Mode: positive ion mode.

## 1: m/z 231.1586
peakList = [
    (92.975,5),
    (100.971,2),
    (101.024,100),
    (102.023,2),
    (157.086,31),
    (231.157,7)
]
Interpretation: Likely Dibutyl succinate, CCCCOC(=O)CCC(=O)OCCCC (C12H22O4, [M+H]+). It comes off at 5.6 min.
Structure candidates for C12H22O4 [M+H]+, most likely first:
Dibutyl succinate, CCCCOC(=O)CCC(=O)OCCCC: 81%
not listed: 19%
Peaks:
231.157 = C12H23O4+ (precursor)
157.086 = C8H13O3+
101.024 = C4H5O3+

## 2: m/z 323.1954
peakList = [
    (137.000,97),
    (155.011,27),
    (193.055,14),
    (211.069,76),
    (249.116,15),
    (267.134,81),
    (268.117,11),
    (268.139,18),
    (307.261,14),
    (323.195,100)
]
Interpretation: Tentatively butyl 3-dibutoxyphosphorylpropanoate, CCCCOC(=O)CCP(=O)(OCCCC)OCCCC (C15H31O5P, [M+H]+). A better scan would help confirm this. It comes off at 5.8 min.
Structure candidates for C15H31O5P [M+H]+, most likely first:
butyl 3-dibutoxyphosphorylpropanoate, CCCCOC(=O)CCP(=O)(OCCCC)OCCCC: 65%
not listed: 35%
Peaks:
323.195 = C15H32O5P+ (precursor)
267.134 = C11H24O5P+
137.000 = C3H6O4P+

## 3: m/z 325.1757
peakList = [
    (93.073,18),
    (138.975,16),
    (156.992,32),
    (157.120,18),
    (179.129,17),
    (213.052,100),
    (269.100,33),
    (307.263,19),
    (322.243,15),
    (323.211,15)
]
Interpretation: Best ion formula, uncertain: C14H30O6P+. A better scan would help confirm this. It comes off at 5.9 min.

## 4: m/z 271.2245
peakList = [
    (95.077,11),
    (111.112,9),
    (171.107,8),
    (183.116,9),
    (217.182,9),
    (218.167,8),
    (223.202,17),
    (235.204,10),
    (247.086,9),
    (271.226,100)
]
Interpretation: Best ion formula, uncertain: C16H31O3+. A better scan would help confirm this. It comes off at 5.9 min.

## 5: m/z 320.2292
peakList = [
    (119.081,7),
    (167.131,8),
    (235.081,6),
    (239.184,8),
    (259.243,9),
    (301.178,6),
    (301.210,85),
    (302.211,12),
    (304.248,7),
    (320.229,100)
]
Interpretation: Best ion formula, uncertain: C20H31O3+. What was isolated is the M+1 isotope of that ion. It comes off at 5.9 min.

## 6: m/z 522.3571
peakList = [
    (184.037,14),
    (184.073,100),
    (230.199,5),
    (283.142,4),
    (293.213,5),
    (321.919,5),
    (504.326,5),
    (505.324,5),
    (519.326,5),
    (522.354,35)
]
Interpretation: Composition C26H53NO7P+; not identified further. Likely class: Glycerophospholipids. A better scan would help confirm this. It comes off at 5.9 min.
Peaks:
522.354 = C26H53NO7P+ (precursor)
505.324 = C26H50O7P+
184.073 = C5H15NO4P+
184.037 = C4H11NO5P+

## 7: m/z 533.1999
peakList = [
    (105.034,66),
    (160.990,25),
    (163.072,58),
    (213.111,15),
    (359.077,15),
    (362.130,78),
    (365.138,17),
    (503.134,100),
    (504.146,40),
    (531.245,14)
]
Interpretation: Composition C26H26FN8O4+; not identified further. A better scan would help confirm this. It comes off at 5.9 min.

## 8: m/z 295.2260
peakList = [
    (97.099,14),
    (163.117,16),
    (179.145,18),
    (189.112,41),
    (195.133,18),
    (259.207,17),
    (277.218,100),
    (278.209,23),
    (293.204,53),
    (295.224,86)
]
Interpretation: Composition C18H31O3+; not identified further. It comes off at 6.0 min.

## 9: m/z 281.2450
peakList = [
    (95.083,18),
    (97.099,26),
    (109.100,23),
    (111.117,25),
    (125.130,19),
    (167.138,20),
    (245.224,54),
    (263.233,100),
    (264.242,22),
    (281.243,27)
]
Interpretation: Composition C18H33O2+; not identified further. A better scan would help confirm this. It comes off at 6.0 min.

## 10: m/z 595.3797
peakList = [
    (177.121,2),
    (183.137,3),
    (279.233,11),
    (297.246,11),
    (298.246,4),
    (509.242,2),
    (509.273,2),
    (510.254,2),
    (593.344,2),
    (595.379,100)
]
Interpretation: Best ion formula, uncertain: C31H56NaO9+. Another ion of the same compound would help confirm this. It comes off at 6.4 min.
Peaks:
595.379 = C31H56NaO9+ (precursor)
509.273 = C25H42NaO9+
297.246 = C18H33O3+
279.233 = C18H31O2+

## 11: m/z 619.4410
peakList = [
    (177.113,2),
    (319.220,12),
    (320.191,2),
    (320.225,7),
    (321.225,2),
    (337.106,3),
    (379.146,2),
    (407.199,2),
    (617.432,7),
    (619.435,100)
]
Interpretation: Best ion formula, uncertain: C31H64NaO10+. Another ion of the same compound would help confirm this. It comes off at 6.5 min.

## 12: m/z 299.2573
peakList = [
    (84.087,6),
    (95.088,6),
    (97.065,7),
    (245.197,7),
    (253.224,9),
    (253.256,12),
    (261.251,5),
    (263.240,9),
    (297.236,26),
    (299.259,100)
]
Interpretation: Best ion formula, uncertain: C18H35O3+. It comes off at 6.6 min.

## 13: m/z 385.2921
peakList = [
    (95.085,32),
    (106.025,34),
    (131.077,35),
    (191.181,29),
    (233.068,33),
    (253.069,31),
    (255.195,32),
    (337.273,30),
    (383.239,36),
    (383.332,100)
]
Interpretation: Best ion formula, uncertain: C22H41O5+. A better scan would help confirm this. It comes off at 6.7 min.

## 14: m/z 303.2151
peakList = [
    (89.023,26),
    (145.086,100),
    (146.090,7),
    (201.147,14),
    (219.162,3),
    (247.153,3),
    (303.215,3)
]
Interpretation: Likely dibutyl 2-butoxybutanedioate, CCCCOC(=O)CC(OCCCC)C(=O)OCCCC (C16H30O5, [M+H]+). It comes off at 6.7 min.
Structure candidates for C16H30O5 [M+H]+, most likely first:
dibutyl 2-butoxybutanedioate, CCCCOC(=O)CC(OCCCC)C(=O)OCCCC: 72%
bis(2-methylpropyl) 2-(2-methylpropoxy)butanedioate, CC(C)COC(=O)CC(OCC(C)C)C(=O)OCC(C)C: 3%
not listed: 25%
Peaks:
303.215 = C16H31O5+ (precursor)
201.147 = C11H21O3+
145.086 = C7H13O3+
89.023 = C3H5O3+

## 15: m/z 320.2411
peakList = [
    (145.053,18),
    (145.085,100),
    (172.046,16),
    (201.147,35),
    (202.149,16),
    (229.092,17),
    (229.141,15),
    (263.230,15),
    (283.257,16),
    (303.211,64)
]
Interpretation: Composition C16H34NO5+; not identified further. A better scan would help confirm this. It comes off at 6.7 min.

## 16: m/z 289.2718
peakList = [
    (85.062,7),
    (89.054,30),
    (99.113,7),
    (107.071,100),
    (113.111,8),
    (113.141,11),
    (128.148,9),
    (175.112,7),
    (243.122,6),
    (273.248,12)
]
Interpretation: Likely formula C17H36O3 ([M+H]+, ion C17H37O3+). A better scan would help confirm this. It comes off at 6.8 min.
Structure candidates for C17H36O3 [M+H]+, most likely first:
2-(2-tridecoxyethoxy)ethanol, CCCCCCCCCCCCCOCCOCCO: 10%
not listed: 90%
Peaks:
107.071 = C4H11O3+

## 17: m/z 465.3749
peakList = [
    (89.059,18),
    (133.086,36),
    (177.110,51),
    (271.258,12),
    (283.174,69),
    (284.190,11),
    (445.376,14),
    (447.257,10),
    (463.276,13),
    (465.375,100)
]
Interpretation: Best ion formula, uncertain: C25H53O7+. A better scan would help confirm this. It comes off at 6.8 min.

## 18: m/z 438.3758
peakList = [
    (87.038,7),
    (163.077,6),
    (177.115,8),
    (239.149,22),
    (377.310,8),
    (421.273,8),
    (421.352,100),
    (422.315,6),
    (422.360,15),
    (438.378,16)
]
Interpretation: Likely formula C23H48O6 ([M+NH4]+, ion C23H52NO6+). A better scan would help confirm this. It comes off at 6.9 min.
Structure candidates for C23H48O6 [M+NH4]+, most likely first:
2-[2-[2-[2-(2-tridecoxyethoxy)ethoxy]ethoxy]ethoxy]ethanol, CCCCCCCCCCCCCOCCOCCOCCOCCOCCO: 10%
CC(C)CCCCCCCCCCOCCOCCOCCOCCOCCO: 3%
not listed: 87%
Peaks:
438.378 = C23H52NO6+ (precursor)
421.352 = C23H49O6+
239.149 = C10H23O6+

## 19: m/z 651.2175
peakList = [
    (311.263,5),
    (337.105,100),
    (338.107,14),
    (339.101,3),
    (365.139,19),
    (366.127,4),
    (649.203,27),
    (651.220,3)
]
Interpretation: Best ion formula, uncertain: C36H36NaO10+. It comes off at 6.9 min.

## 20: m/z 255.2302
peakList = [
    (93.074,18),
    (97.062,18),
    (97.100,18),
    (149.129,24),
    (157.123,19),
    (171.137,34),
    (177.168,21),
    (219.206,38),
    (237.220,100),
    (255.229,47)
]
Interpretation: Composition C16H31O2+; not identified further. It comes off at 7.1 min.

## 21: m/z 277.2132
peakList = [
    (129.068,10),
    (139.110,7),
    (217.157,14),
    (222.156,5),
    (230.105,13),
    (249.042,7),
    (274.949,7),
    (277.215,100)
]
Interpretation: Composition C16H30NaO2+; not identified further. Another ion of the same compound would help confirm this. It comes off at 7.1 min.

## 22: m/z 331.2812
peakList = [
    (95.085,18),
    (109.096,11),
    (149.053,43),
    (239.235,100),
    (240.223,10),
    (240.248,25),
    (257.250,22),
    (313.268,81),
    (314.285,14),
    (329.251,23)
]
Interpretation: A weak lead: MG 16:0, C19H38O4, [M+H]+. It comes off at 7.1 min.

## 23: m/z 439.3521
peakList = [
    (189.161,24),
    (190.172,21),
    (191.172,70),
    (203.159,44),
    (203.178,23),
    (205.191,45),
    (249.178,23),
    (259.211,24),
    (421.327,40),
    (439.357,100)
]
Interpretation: Best ion formula, uncertain: C30H47O2+. A better scan would help confirm this. Much of the strong signal is not assigned to this ion. It comes off at 7.1 min.

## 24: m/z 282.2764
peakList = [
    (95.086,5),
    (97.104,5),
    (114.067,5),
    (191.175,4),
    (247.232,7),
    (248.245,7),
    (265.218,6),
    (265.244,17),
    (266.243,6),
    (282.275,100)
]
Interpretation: No annotation. It comes off at 7.2 min.

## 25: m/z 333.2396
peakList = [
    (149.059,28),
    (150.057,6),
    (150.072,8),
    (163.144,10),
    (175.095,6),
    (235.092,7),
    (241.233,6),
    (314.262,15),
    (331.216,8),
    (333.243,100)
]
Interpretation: Composition C19H34NaO3+; not identified further. Another ion of the same compound would help confirm this. It comes off at 7.3 min.

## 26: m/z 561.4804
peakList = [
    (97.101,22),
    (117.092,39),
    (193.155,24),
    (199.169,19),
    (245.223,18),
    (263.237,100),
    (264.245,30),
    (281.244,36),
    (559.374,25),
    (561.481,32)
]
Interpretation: Best ion formula, uncertain: C36H65O4+. A better scan would help confirm this. It comes off at 7.3 min.
Peaks:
263.237 = C18H31O+
199.169 = C12H23O2+
117.092 = C6H13O2+
97.101 = C7H13+

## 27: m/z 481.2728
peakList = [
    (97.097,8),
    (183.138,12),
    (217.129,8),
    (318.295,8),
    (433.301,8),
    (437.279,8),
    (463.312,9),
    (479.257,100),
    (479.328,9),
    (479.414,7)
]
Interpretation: Best ion formula, uncertain: C24H42NaO8+. Another ion of the same compound would help confirm this. It comes off at 7.5 min.

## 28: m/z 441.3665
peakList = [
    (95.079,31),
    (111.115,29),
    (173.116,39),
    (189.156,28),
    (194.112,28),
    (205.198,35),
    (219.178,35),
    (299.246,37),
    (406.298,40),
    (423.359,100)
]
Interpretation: Best ion formula, uncertain: C30H49O2+. A better scan would help confirm this. Much of the strong signal is not assigned to this ion. It comes off at 7.5 min.

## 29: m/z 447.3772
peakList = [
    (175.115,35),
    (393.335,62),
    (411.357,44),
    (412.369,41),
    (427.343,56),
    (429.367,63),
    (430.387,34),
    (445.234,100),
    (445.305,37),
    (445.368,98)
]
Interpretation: Best ion formula, uncertain: C29H51O3+. A better scan would help confirm this. Much of the strong signal is not assigned to this ion. It comes off at 7.6 min.

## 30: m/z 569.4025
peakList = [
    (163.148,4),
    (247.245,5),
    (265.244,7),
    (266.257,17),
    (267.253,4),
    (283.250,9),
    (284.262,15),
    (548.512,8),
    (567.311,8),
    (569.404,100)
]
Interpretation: Best ion formula, uncertain: C30H58NaO8+. Another ion of the same compound would help confirm this. It comes off at 7.7 min.

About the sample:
Sample origin: Homo sapiens
Acquired on: maXis
Sample: method: reverse phase C18, positive ESI, maXis II; clinical group: deceased; treatment: decomposition of donor body outdoors; extract: 80% methanol; material: skin swab
Project: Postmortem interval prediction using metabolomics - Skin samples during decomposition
